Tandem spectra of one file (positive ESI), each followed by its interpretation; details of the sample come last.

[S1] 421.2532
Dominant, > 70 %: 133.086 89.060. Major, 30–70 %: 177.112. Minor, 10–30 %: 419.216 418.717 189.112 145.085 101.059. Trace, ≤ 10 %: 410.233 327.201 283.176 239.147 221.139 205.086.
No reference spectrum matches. No confident formula. By mass alone: 89.060 C4H9O2+. Eluted at 179 s.

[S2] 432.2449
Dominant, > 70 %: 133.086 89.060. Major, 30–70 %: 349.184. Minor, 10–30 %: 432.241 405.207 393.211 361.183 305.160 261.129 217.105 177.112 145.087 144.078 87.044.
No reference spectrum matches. No confident formula. By mass alone: 89.060 C4H9O2+, 87.044 C4H7O2+. Eluted at 179 s.

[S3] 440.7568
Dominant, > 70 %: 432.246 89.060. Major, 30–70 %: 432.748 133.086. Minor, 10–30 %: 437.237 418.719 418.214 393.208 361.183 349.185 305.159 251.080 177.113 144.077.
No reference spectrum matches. No confident formula. By mass alone: 144.077 C5H10N3O2+, 89.060 C4H9O2+. Eluted at 180 s.

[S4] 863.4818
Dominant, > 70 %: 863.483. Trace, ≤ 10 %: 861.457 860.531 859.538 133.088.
Best ion formula, uncertain: C37H76NaO20+. This ion alone may not settle the call. Eluted at 182 s.

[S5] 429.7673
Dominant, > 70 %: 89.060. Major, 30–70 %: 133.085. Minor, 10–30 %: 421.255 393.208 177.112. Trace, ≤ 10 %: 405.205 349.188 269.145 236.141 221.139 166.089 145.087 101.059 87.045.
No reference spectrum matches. No confident formula. By mass alone: 145.087 C7H13O3+, 89.060 C4H9O2+, 87.045 C4H7O2+. Eluted at 182 s.

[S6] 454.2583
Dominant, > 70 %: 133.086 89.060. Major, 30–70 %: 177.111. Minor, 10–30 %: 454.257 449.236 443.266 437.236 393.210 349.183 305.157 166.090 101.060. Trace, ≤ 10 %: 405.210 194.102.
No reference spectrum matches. No confident formula. By mass alone: 101.060 C5H9O2+, 89.060 C4H9O2+. Eluted at 183 s.

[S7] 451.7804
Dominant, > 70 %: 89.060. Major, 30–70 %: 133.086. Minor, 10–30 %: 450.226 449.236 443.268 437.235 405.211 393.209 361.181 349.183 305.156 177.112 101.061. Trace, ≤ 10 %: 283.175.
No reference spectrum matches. No confident formula. By mass alone: 89.060 C4H9O2+. Eluted at 183 s.

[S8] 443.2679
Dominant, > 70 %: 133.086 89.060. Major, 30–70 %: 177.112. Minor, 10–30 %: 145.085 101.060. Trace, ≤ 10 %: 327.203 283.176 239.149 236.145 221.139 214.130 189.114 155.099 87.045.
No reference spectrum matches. No confident formula. By mass alone: 101.060 C5H9O2+, 89.060 C4H9O2+, 87.045 C4H7O2+. Eluted at 184 s.

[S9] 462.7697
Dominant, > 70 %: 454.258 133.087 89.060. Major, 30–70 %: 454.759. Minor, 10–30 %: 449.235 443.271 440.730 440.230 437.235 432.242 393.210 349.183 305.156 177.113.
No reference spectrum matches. No confident formula. By mass alone: 89.060 C4H9O2+. Eluted at 184 s.

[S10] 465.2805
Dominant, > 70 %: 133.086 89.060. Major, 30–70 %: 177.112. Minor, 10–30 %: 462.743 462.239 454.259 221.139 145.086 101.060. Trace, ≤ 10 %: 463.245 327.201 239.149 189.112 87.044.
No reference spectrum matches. Candidate ion formulas, none certain: C21H41N2O9+ (64% of fragment height). By mass alone: 145.086 C7H13O3+, 101.060 C5H9O2+, 89.060 C4H9O2+, 87.044 C4H7O2+. Eluted at 185 s.

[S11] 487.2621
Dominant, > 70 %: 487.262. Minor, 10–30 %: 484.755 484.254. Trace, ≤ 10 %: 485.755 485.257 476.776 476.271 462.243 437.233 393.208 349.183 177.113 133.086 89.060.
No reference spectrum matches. No confident formula. By mass alone: 89.060 C4H9O2+. Eluted at 185 s.

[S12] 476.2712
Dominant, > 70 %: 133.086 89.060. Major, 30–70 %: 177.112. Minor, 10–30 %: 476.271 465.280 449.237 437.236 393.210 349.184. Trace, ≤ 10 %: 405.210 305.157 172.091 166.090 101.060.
Best ion formula, uncertain: C20H38N5O8+. The call may need more than this one scan. (p = 0.53). Eluted at 186 s.
Annotated peaks: m/z 89.060 C4H9O2+; m/z 101.060 C5H9O2+; m/z 177.112 C8H17O4+; m/z 476.271 C20H38N5O8+ precursor

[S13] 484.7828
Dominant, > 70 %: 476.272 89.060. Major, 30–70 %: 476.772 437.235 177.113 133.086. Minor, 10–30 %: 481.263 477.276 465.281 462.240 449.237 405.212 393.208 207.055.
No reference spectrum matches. No confident formula. By mass alone: 89.060 C4H9O2+. Eluted at 186 s.

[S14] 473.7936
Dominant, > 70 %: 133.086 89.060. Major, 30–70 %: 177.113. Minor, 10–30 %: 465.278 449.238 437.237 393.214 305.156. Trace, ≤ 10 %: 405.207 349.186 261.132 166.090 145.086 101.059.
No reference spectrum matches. No confident formula. By mass alone: 145.086 C7H13O3+, 89.060 C4H9O2+. Eluted at 187 s.

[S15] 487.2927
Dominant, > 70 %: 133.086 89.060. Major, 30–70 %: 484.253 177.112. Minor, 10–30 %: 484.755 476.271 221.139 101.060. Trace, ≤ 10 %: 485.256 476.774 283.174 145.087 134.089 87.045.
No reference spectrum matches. No confident formula. By mass alone: 145.087 C7H13O3+, 101.060 C5H9O2+, 89.060 C4H9O2+, 87.045 C4H7O2+. Eluted at 188 s.

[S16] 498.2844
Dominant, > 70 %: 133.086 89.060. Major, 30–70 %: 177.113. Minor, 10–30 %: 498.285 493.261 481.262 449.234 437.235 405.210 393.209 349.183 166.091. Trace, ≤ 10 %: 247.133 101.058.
Best ion formula, uncertain: C29H40NO6+. This scan alone may not settle the call. (p = 0.81). Eluted at 188 s.
Annotated peaks: m/z 247.133 C15H19O3+; m/z 349.183 C26H23N+•; m/z 393.209 C28H27NO+•; m/z 449.234 C28H33O5+ (CH7NO lost); m/z 498.285 C29H40NO6+ precursor

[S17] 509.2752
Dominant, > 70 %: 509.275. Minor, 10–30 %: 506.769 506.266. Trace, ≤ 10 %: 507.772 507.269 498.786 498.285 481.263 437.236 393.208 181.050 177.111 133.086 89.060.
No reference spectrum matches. No confident formula. By mass alone: 89.060 C4H9O2+. Eluted at 189 s.

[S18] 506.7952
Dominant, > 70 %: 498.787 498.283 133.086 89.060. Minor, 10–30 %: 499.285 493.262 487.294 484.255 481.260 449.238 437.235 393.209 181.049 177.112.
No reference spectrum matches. No confident formula. By mass alone: 89.060 C4H9O2+. Eluted at 189 s.

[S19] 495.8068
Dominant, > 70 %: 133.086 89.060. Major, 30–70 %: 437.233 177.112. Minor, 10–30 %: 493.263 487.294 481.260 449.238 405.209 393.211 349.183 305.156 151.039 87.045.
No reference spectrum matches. No confident formula. By mass alone: 89.060 C4H9O2+, 87.045 C4H7O2+. Eluted at 189 s.

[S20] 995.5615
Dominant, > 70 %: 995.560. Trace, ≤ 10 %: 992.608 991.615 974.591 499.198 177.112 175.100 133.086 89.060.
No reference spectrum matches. No confident formula. By mass alone: 89.060 C4H9O2+. Eluted at 189 s.

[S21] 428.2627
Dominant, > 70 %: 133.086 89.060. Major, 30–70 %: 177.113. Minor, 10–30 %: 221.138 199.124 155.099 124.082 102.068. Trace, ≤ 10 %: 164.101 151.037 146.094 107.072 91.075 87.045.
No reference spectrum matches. No confident formula. By mass alone: 89.060 C4H9O2+. Eluted at 190 s.

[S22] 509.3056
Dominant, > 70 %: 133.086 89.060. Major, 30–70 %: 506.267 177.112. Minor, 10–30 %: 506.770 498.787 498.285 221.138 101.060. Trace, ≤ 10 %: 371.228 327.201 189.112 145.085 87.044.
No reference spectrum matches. No confident formula. By mass alone: 101.060 C5H9O2+, 89.060 C4H9O2+, 87.044 C4H7O2+. Eluted at 191 s.

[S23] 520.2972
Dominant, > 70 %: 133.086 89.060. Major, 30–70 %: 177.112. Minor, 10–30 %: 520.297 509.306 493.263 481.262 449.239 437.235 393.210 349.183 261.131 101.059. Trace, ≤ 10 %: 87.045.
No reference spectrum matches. No confident formula. By mass alone: 89.060 C4H9O2+. Eluted at 191 s.

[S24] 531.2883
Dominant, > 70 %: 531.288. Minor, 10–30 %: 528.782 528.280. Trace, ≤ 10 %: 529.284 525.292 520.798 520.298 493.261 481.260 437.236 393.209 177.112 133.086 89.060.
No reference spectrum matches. No confident formula. By mass alone: 89.060 C4H9O2+. Eluted at 191 s.

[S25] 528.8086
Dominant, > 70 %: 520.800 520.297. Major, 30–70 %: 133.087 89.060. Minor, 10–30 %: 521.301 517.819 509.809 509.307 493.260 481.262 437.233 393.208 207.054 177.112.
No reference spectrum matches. No confident formula. By mass alone: 89.060 C4H9O2+. Eluted at 191 s.

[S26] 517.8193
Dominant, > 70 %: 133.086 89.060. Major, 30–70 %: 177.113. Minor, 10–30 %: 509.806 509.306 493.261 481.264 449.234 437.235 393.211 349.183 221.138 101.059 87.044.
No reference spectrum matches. No confident formula. By mass alone: 89.060 C4H9O2+, 87.044 C4H7O2+. Eluted at 191 s.

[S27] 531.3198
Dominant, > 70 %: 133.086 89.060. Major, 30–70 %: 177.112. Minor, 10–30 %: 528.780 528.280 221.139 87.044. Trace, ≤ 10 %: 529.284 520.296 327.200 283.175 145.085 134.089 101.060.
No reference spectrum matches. No confident formula. By mass alone: 101.060 C5H9O2+, 89.060 C4H9O2+, 87.044 C4H7O2+. Eluted at 193 s.

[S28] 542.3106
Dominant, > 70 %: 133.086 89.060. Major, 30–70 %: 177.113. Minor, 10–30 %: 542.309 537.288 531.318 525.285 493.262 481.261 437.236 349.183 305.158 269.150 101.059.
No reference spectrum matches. No confident formula. Mass differences fit NH3 to 525.285. By mass alone: 89.060 C4H9O2+. Eluted at 193 s.

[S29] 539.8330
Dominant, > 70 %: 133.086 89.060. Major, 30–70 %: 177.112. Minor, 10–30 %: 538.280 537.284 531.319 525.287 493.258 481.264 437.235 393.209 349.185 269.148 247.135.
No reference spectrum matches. No confident formula. By mass alone: 89.060 C4H9O2+. Eluted at 194 s.
